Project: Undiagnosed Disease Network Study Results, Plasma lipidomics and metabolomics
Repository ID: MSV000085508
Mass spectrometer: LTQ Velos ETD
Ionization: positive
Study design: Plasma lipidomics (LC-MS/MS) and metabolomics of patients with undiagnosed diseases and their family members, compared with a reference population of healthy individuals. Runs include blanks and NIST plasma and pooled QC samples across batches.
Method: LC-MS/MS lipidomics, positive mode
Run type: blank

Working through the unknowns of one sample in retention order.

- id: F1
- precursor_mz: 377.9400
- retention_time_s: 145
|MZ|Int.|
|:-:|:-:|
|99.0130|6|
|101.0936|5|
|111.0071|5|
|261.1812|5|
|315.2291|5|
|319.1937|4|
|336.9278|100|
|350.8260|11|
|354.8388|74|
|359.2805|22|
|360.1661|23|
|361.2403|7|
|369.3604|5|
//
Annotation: Likely inorganic or metal-containing ion. A better scan would help confirm this.

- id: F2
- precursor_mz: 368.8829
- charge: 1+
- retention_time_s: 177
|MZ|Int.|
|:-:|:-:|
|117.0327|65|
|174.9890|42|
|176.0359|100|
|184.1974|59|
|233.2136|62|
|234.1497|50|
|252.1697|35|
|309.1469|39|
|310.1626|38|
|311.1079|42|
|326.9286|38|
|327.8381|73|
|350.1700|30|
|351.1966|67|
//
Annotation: Likely inorganic or metal-containing ion. A better scan would help confirm this.

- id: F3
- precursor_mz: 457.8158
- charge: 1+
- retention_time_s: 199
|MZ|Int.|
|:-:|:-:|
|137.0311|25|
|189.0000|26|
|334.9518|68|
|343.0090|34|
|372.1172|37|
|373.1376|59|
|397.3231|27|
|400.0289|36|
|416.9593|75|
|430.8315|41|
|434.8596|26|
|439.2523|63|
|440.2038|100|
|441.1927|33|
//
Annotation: Likely inorganic or metal-containing ion. A better scan would help confirm this.

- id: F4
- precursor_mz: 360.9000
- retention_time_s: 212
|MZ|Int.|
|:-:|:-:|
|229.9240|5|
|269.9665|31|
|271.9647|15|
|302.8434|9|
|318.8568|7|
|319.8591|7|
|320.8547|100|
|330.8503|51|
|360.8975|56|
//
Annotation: Likely inorganic or metal-containing ion.

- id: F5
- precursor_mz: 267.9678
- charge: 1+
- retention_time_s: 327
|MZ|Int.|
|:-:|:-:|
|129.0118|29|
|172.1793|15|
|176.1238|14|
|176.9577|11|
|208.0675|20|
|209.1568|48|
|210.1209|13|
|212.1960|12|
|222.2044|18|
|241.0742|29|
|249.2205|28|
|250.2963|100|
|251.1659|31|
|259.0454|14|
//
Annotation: Likely inorganic or metal-containing ion. A better scan would help confirm this.

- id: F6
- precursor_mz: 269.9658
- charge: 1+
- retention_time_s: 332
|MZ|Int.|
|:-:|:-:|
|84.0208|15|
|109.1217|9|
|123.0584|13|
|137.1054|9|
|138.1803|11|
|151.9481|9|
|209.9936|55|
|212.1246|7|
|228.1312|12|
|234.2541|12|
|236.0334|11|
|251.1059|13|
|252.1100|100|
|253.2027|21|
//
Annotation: Likely inorganic or metal-containing ion. A better scan would help confirm this.

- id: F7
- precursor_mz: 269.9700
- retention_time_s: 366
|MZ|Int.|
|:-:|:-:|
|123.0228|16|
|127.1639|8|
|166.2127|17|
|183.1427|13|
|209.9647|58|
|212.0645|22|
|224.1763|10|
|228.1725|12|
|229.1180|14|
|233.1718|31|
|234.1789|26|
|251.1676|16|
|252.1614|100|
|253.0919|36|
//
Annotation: Likely inorganic or metal-containing ion. A better scan would help confirm this.

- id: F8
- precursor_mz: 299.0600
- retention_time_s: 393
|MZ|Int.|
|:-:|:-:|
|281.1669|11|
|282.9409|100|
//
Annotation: Tentative composition C12H16N2O3PS+. Much of the strong signal is not assigned to this ion.

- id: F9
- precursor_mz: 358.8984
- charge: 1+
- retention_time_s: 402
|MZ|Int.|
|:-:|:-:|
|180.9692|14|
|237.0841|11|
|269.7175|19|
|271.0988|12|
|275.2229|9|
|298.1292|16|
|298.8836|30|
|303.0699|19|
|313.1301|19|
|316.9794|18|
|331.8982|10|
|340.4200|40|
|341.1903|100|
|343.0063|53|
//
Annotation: Likely inorganic or metal-containing ion. A better scan would help confirm this.

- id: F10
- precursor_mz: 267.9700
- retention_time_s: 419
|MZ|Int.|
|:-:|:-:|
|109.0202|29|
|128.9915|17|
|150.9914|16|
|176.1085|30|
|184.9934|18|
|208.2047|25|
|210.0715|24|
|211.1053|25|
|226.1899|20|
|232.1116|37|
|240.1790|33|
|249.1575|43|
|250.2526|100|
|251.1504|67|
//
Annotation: Likely inorganic or metal-containing ion. A better scan would help confirm this.

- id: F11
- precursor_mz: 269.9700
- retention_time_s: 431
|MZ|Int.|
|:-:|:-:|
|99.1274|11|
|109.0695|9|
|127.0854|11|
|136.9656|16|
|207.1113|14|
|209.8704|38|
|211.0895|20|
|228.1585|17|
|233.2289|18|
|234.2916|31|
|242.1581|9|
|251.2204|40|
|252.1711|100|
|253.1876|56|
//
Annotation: Likely inorganic or metal-containing ion. A better scan would help confirm this.

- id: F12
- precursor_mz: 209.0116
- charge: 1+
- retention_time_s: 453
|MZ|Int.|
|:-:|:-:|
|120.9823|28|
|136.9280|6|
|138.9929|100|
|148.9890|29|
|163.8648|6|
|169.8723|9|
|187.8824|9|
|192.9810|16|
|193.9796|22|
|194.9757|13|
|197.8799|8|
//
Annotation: Likely inorganic or metal-containing ion. A better scan would help confirm this.

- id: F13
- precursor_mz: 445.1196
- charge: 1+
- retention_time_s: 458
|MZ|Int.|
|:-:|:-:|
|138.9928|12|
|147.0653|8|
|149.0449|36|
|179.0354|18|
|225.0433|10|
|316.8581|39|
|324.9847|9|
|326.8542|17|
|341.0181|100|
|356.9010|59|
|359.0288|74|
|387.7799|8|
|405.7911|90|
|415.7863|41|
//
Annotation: Likely siloxane background ion.

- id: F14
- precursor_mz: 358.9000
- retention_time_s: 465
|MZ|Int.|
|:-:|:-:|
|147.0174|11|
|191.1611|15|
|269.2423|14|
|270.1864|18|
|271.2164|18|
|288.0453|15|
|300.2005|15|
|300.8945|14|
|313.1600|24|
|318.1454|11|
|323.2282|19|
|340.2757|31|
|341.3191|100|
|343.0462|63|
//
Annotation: Likely inorganic or metal-containing ion. A better scan would help confirm this.

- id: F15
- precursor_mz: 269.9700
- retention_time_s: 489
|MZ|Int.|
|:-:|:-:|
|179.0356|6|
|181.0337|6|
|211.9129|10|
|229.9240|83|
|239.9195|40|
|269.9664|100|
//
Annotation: Likely inorganic or metal-containing ion.

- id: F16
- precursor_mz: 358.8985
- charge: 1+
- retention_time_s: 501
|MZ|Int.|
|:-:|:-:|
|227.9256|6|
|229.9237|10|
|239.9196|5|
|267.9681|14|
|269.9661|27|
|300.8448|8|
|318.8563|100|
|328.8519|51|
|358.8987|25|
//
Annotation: Likely inorganic or metal-containing ion.

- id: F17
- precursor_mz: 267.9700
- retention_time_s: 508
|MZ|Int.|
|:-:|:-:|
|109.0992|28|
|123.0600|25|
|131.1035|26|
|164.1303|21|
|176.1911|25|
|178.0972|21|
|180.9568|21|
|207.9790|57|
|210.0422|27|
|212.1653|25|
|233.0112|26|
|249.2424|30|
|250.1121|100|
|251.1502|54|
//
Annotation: Likely inorganic or metal-containing ion. A better scan would help confirm this.

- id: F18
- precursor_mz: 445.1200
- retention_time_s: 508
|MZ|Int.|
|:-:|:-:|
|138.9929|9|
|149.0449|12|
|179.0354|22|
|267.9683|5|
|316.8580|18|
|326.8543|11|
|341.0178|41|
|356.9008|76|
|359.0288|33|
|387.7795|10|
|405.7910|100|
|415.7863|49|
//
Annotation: Likely siloxane background ion.

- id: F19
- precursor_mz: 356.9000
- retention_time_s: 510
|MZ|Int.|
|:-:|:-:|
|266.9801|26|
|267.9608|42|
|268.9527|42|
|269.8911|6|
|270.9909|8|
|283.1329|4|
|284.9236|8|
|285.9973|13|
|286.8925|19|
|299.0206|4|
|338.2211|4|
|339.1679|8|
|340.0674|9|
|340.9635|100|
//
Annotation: Likely inorganic or metal-containing ion. A better scan would help confirm this.

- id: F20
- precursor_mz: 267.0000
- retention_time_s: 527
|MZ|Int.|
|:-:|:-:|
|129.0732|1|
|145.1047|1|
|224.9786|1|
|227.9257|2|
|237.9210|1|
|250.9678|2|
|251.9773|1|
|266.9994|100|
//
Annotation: Likely inorganic or metal-containing ion.

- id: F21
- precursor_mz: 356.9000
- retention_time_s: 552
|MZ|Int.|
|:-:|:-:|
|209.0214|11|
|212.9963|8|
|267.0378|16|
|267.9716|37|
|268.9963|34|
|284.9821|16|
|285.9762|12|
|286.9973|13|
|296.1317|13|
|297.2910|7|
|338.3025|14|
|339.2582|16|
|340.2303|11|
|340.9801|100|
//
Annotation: Likely inorganic or metal-containing ion. A better scan would help confirm this.

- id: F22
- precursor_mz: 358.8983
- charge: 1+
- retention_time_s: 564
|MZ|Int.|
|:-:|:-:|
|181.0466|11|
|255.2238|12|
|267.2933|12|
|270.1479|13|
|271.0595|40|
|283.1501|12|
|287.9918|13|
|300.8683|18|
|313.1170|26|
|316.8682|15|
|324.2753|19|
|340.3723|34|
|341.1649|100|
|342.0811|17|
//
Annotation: Likely inorganic or metal-containing ion. A better scan would help confirm this.

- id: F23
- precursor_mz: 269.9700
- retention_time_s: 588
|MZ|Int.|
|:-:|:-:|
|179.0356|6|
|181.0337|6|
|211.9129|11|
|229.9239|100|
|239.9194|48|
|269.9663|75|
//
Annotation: Likely inorganic or metal-containing ion.

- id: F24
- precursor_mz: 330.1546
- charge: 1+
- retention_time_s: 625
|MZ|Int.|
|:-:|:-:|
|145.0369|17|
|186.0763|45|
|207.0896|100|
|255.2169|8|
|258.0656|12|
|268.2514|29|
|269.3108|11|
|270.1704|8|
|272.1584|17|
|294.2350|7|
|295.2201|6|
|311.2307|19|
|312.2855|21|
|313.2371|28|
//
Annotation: Tentative formulas, best first: C15H24NO7+, score 0.09. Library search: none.

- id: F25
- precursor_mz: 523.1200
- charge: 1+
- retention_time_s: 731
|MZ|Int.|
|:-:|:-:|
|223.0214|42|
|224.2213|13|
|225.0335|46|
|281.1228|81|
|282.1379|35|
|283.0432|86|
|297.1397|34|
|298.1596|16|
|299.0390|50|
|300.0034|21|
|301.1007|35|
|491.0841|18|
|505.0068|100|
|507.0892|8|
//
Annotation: Tentative composition C25H24NaO11+.
Fragment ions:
  507.0892 C24H20NaO11+
  223.0214 C8H8NaO6+

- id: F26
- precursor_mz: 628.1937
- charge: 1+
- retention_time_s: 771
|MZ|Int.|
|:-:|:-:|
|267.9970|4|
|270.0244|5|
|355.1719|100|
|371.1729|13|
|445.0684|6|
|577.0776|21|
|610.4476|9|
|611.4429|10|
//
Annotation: Likely siloxane background ion. A better scan would help confirm this.

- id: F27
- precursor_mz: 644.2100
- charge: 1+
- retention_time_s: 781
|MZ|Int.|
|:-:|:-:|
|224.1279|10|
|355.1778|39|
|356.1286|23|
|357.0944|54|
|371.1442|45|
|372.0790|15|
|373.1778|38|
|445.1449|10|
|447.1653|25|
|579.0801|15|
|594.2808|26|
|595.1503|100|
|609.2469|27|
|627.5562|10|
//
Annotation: Tentative formulas, best first: C35H34NO11+, score 0.12. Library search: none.

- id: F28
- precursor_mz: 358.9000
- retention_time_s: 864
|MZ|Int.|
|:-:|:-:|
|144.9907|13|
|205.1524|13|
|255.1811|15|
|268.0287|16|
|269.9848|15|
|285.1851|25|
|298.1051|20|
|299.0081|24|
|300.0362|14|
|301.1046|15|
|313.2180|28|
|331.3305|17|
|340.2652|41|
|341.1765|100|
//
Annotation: Likely inorganic or metal-containing ion. A better scan would help confirm this.

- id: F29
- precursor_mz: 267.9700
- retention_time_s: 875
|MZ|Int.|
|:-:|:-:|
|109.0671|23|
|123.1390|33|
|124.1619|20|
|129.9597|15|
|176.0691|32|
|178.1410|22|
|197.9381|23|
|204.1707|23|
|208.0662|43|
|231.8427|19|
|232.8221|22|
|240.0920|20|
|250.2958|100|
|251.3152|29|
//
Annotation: Likely inorganic or metal-containing ion. A better scan would help confirm this.
